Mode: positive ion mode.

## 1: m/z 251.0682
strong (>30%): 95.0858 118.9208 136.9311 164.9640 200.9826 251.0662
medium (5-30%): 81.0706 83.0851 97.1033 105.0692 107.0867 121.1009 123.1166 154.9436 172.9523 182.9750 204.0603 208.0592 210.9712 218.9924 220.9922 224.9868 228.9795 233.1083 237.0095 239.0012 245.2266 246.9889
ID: Low-mass fragments fit 105.0692 C8H9+, 95.0858 C7H11+, 83.0851 C6H11+, 81.0706 C6H9+. No confident formula. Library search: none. tR 480 s.

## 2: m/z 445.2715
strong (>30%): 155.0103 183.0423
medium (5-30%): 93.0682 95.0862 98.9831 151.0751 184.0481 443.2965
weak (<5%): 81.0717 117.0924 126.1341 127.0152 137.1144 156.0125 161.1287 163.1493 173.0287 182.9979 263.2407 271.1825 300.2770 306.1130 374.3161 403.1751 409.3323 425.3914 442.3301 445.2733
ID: Ion formula probably C22H41N2O5S+. This scan alone may not settle the call. tR 477 s.

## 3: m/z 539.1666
strong (>30%): 281.0791 [C15H14NaO4+] 282.0846
medium (5-30%): 93.0697 [C7H9+] 136.1158 177.1177 259.0924 282.2726 283.0864 299.0915 [C17H15O5+] 300.0824 305.1593 309.1297 313.0317 [C14H10NaO7+] 339.1124 341.2000 397.3653 501.2282 509.2363 537.3353
weak (<5%): 176.0317 178.2139 210.9947 251.0961 319.1880 338.2737 402.1313 421.2676 426.1530
ID: Ion formula probably C30H28NaO8+. Confidence 0.90. tR 479 s.

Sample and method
Organism: Citrus sinensis
Mass spectrometer: maXis 4G
Preparation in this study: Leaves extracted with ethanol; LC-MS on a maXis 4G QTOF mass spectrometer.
Method: maXis 4G LC-MS
Material: leaf
Extract: ethanol
Project: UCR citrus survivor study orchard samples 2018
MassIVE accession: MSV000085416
